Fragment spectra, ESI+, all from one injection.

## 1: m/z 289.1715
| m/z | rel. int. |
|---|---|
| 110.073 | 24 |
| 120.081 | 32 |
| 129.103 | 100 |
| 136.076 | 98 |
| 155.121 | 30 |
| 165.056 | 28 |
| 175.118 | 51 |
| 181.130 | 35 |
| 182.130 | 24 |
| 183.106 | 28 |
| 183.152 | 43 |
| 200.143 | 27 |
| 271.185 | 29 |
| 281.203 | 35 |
By mass alone: 120.081 C8H10N+. No confident formula. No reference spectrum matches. It comes off at 3.7 min.

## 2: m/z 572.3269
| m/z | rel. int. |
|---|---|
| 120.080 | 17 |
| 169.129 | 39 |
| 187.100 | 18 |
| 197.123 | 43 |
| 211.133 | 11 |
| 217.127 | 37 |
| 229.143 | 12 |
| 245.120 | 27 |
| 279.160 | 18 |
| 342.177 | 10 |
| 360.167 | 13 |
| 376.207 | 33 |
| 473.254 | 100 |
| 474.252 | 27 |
By mass alone: 120.080 C8H10N+. No confident formula. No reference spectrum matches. It comes off at 5.0 min.

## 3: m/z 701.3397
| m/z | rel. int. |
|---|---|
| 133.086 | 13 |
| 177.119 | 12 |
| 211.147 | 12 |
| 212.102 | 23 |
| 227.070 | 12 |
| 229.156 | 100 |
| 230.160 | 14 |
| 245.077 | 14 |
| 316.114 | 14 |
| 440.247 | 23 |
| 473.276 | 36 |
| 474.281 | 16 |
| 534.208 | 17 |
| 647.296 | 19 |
By mass alone: 133.086 C6H13O3+. No confident formula. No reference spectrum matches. It comes off at 6.3 min.

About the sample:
Organism or sample type: Staphylococcus aureus
Mass spectrometer: maXis
Preparation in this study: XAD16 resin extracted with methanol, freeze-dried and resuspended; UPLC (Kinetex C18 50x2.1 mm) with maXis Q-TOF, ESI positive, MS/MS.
Medium: BHI with XAD16
Method: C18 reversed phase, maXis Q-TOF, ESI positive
Strain: JE2
Treatment: monoculture
Setting: anaerobic
Material: culture XAD16 extract
Extract: methanol-water (4:1)
Study: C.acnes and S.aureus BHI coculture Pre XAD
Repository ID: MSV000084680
